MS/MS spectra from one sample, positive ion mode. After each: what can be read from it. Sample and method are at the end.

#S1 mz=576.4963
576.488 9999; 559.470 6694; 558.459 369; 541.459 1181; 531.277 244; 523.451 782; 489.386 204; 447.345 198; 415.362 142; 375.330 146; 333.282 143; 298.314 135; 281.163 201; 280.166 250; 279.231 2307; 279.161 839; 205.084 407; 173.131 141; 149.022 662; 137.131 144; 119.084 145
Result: Tentative formulas, best first: C34H67NNaO4+, score 0.21. Neutral losses: NH3 to 559.470, H2O + NH3 to 541.459. Retention time: 3.7 min.

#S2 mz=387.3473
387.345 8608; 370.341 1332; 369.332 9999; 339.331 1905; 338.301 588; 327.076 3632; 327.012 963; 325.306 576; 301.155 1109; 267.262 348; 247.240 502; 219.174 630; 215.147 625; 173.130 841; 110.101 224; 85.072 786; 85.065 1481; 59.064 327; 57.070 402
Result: Ion formula C23H47O4+; adduct and structure open. This scan alone may not settle the call. Retention time: 4.1 min.

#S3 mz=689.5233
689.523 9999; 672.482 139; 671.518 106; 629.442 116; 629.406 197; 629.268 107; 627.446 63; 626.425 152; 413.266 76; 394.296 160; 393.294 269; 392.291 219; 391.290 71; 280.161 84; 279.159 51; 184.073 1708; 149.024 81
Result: Ion C37H74N2O7P+, likely [M+H]+ of C37H73N2O7P; structure open. Confidence 0.73. Retention time: 4.3 min.
Peaks: m/z 689.523 precursor; m/z 394.296 C23H40NO4+; m/z 392.291 C20H43NO4P+; m/z 184.073 C5H15NO4P+; m/z 149.024 C8H5O3+

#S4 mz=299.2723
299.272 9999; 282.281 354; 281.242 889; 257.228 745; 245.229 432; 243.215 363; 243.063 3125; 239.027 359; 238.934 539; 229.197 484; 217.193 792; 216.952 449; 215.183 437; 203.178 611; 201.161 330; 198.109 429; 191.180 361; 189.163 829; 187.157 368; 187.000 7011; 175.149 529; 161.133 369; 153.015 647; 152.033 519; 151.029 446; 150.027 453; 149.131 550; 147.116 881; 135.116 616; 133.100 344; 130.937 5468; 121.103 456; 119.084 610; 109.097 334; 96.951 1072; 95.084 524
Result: Low-mass fragments fit 161.133 C12H17+, 147.116 C11H15+. Retention time: 4.5 min.

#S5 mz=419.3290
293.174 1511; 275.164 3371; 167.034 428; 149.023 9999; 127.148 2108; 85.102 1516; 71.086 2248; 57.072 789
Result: Low-mass fragments fit 127.148 C9H19+, 85.102 C6H13+, 71.086 C5H11+. Retention time: 4.9 min.

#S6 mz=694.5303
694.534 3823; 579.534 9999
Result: Reads as inorganic or metal-containing ion. Confidence 0.80. Retention time: 5.3 min.

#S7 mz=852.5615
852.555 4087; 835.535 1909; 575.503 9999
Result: Ion C43H83NO13P+, likely [M+NH4]+ of C43H79O13P; structure open. Confidence 0.82. Retention time: 5.3 min.
Peaks: m/z 852.555 precursor; m/z 835.535 C43H80O13P+ (loss of NH3); m/z 575.503 C37H67O4+

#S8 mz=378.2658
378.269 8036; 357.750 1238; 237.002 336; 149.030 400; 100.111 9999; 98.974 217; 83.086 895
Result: Tentative formulas, best first: C22H36NO4+, score 0.56. Assuming C22H36NO4+: assigned ions: 100.111 C6H14N+, 83.086 C6H11+. Retention time: 5.3 min.

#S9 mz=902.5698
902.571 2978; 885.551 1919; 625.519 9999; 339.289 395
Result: Ion C47H85NO13P+, likely [M+NH4]+ of C47H81O13P; structure open. Likely class: Glycerophospholipids. Confidence 0.82. Retention time: 5.4 min.
Peaks: m/z 902.571 precursor; m/z 885.551 C47H82O13P+ (loss of NH3)

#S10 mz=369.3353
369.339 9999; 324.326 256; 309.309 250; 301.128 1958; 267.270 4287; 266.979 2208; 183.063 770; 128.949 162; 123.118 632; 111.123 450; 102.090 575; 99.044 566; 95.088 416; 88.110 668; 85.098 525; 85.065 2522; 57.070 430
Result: Low-mass fragments fit 123.118 C9H15+, 99.044 C5H7O2+, 85.065 C5H9O+, 57.070 C4H9+. Retention time: 5.6 min.

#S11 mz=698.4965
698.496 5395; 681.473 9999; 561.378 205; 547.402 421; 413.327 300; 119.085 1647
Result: Tentative composition C42H68NO7+. Confidence 0.58. Retention time: 6.2 min.
Peaks: m/z 698.496 precursor; m/z 681.473 C42H65O7+ (loss of NH3); m/z 119.085 C9H11+
Candidates for C42H64O7 [M+NH4]+, with the chance of each: CCCCCCCCCCCCCCCCCC(=O)OCC(O)C1OC(c2ccc(C)c(C)c2)OC2COC(c3ccc(C)c(C)c3)OC21, p=14%; other, p=86%

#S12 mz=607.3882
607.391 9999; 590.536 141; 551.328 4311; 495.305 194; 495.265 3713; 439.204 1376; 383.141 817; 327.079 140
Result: Ion C38H56O4P+, likely [M+H]+ of C38H55O4P; structure open. Confidence 0.86. Retention time: 7.7 min.
Peaks: m/z 607.391 precursor; m/z 551.328 C34H48O4P+ (loss of C4H8); m/z 495.305 C31H44O3P+; m/z 495.265 C30H40O4P+; m/z 439.204 C26H32O4P+; m/z 383.141 C22H24O4P+
Candidates for C38H55O4P [M+H]+, with the chance of each: CC(C)(C)c1ccc(OP(=O)(Oc2ccc(C(C)(C)C)cc2C(C)(C)C)Oc2ccc(C(C)(C)C)cc2C(C)(C)C)cc1 (in silico), p=16%; (2-tert-butylphenyl) bis(2,4-ditert-butylphenyl) phosphate, CC(C)(C)c1ccc(OP(=O)(Oc2ccccc2C(C)(C)C)Oc2ccc(C(C)(C)C)cc2C(C)(C)C)c(C(C)(C)C)c1, p=4%; other, p=80%

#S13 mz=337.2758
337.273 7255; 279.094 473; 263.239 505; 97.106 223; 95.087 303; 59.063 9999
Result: Tentative composition C21H37O3+. Retention time: 7.7 min.

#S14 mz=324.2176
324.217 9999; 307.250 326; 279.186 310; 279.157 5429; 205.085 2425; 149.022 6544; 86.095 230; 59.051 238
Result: Tentative composition C18H30NO4+. This spectrum alone may not be enough to confirm it. Retention time: 8.2 min.

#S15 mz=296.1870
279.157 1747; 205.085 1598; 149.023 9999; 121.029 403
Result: [M+NH4]+ of C16H22O4; probably Dibutyl phthalate, CCCCOC(=O)c1ccccc1C(=O)OCCCC or a near isomer. Likely class: Benzene and substituted derivatives. Confidence 0.90. Retention time: 8.3 min.
Peaks: m/z 279.157 C16H23O4+ (loss of NH3); m/z 149.023 C8H5O3+; m/z 121.029 C7H5O2+
Candidates for C16H22O4 [M+NH4]+, with the chance of each: Dibutyl phthalate, CCCCOC(=O)c1ccccc1C(=O)OCCCC, p=45%; Diisobutyl phthalate, CC(C)COC(=O)c1ccccc1C(=O)OCC(C)C, p=3%; other, p=52%

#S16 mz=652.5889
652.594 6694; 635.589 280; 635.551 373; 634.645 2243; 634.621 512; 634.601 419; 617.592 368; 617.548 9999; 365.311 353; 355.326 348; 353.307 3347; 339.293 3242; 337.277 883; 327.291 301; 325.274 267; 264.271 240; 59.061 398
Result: Tentative formulas, best first: C40H78NO5+, score 0.58. Neutral losses: H2O + NH3 to 617.548. Retention time: 8.3 min.

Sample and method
This injection: method: positive mode QTOF; run type: pooled QC
Data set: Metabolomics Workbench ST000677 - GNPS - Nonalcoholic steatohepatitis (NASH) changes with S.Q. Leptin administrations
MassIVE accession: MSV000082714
